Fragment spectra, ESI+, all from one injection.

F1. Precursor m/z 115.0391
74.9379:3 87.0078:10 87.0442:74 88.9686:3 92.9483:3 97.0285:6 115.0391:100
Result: C5H7O3+; most likely C5H6O3 as [M+H]+. No structure assigned. Confidence 0.89. Eluted at 1.9 min.
Candidates for C5H6O3 [M+H]+, with the chance of each: 2,3-dihydro-1,4-dioxepin-5-one, O=C1C=COCCO1, p=10%; 2H-pyran-4,5-diol, OC1=CCOC=C1O, p=3%; not listed, p=87%
Peak formulas, by exact mass: 87.0078 C3H3O3+ loss of C2H4; 87.0442 C4H7O2+ loss of CO; 97.0285 C5H5O2+ loss of H2O; 115.0391 C5H7O3+ (precursor)

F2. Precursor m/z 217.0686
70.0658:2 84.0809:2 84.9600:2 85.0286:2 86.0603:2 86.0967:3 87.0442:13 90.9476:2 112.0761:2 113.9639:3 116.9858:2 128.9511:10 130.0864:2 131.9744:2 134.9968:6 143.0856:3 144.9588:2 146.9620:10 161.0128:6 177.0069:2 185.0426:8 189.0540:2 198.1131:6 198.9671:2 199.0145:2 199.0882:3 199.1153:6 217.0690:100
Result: Precursor loses CH4O to 185.0426. Fragments with one fitting formula: 143.0856 C11H11+, 112.0761 C6H10NO+, 87.0442 C4H7O2+, 86.0603 C4H8NO+, 70.0658 C4H8N+. No formula scored well. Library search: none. Eluted at 1.5 min.

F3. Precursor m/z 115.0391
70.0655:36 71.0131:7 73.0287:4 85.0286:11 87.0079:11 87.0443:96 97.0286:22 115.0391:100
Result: Precursor loses H2O to 97.0286, CO to 87.0443, C2H4 to 87.0079, CH2O to 85.0286. Fragments with one fitting formula: 97.0286 C5H5O2+, 87.0443 C4H7O2+, 87.0079 C3H3O3+, 85.0286 C4H5O2+, 71.0131 C3H3O2+. No formula scored well. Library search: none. Eluted at 1.2 min.

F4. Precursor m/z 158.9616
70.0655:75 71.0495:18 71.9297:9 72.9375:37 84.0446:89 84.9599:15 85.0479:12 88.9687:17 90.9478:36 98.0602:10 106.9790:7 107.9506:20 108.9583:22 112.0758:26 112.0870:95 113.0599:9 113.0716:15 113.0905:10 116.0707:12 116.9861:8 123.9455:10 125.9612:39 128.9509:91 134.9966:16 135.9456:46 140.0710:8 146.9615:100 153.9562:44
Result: Likely inorganic or metal-containing ion. Confidence 0.80. Eluted at 1.7 min.

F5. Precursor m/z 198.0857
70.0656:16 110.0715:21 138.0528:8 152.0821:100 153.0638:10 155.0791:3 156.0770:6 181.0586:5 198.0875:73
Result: Precursor loses CH3NO to 153.0638. Fragments with one fitting formula: 156.0770 C6H10N3O2+, 152.0821 C7H10N3O+, 110.0715 C5H8N3+, 70.0656 C4H8N+. No formula scored well. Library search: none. Eluted at 1.1 min.

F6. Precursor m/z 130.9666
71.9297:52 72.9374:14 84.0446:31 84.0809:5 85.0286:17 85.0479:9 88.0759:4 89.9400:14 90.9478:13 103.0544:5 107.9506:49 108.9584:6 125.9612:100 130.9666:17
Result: Likely inorganic or metal-containing ion. Confidence 0.80. Eluted at 1.8 min.

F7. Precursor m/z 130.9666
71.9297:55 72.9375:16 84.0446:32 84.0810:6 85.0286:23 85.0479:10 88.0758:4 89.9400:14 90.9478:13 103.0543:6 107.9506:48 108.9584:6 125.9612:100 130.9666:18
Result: Likely inorganic or metal-containing ion. Confidence 0.80. Eluted at 1.7 min.

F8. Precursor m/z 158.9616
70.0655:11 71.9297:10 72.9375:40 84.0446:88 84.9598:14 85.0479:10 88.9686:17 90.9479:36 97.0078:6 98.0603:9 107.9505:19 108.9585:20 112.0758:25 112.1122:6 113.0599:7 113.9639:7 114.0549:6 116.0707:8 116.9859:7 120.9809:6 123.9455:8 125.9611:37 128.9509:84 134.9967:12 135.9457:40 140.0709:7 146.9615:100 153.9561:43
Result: Likely inorganic or metal-containing ion. Confidence 0.80. Eluted at 2.0 min.

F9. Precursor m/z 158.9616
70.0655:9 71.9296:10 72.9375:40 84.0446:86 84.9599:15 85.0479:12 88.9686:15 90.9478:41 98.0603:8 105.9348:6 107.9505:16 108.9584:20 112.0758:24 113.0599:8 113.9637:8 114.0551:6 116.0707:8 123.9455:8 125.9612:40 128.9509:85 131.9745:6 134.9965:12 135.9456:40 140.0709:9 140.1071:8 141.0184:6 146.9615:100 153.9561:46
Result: Likely inorganic or metal-containing ion. Confidence 0.80. Eluted at 2.3 min.

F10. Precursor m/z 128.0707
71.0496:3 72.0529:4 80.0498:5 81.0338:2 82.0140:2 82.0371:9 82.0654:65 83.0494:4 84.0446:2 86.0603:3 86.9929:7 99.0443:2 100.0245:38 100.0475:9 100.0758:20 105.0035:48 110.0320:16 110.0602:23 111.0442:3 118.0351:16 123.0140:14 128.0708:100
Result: Composition C6H10NO2+; not identified further. Eluted at 1.0 min.

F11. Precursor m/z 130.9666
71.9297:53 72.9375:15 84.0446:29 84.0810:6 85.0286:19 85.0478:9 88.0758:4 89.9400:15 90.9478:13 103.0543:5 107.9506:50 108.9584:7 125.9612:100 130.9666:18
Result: Likely inorganic or metal-containing ion. Confidence 0.80. Eluted at 2.0 min.

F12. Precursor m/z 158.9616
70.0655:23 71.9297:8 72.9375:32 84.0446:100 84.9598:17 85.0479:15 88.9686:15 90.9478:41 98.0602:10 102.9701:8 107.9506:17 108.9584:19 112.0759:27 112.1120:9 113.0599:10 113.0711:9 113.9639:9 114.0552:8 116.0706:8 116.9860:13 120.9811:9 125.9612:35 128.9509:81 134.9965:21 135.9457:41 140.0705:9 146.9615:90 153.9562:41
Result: Likely inorganic or metal-containing ion. Confidence 0.80. Eluted at 1.5 min.

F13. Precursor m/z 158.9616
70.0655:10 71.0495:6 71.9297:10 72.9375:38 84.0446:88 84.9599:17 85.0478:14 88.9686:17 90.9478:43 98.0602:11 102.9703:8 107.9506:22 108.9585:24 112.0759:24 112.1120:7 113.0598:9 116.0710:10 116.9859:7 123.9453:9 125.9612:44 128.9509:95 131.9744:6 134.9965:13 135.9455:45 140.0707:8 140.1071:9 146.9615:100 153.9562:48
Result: Likely inorganic or metal-containing ion. Confidence 0.80. Eluted at 2.1 min.

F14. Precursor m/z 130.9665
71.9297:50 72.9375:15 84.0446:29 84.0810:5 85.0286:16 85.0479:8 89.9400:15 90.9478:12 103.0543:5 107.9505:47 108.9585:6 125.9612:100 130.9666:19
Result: Likely inorganic or metal-containing ion. Confidence 0.80. Eluted at 2.3 min.

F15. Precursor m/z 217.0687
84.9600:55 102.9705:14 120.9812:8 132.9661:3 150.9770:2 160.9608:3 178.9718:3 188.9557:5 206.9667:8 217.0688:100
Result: Likely inorganic or metal-containing ion. Confidence 0.80. Eluted at 0.9 min.

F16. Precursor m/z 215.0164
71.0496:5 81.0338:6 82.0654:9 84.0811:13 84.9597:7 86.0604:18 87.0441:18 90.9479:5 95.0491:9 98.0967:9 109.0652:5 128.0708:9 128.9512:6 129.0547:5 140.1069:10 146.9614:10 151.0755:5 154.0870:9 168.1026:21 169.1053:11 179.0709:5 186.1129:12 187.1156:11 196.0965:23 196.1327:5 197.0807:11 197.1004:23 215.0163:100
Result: Likely inorganic or metal-containing ion. This scan alone may not settle the call. Confidence 0.78. Eluted at 2.1 min.

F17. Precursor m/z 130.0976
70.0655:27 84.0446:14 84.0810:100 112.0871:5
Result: Composition C5H12N3O+; not identified further. Eluted at 1.2 min.

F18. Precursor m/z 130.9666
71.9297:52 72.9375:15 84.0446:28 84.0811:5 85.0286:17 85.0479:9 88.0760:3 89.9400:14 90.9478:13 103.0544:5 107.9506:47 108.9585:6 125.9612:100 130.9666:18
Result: Likely inorganic or metal-containing ion. Confidence 0.80. Eluted at 2.2 min.

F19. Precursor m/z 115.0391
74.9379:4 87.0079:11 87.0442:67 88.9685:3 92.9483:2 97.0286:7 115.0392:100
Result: C5H7O3+; most likely C5H6O3 as [M+H]+. No structure assigned. Confidence 0.89. Eluted at 2.3 min.
Candidates for C5H6O3 [M+H]+, with the chance of each: 2,3-dihydro-1,4-dioxepin-5-one, O=C1C=COCCO1, p=10%; 2H-pyran-4,5-diol, OC1=CCOC=C1O, p=3%; not listed, p=87%
Peak formulas, by exact mass: 87.0079 C3H3O3+ loss of C2H4; 87.0442 C4H7O2+ loss of CO; 97.0286 C5H5O2+ loss of H2O; 115.0392 C5H7O3+ (precursor)

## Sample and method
Organism or sample type: Solanum lycopersicum
Acquired on: Q Exactive
Sample metadata: extract: methanol-water (1:1); method: Scherzo column, positive ESI, Q Exactive; material: Placenta
Title: Tomato Endophyte Positive Mode
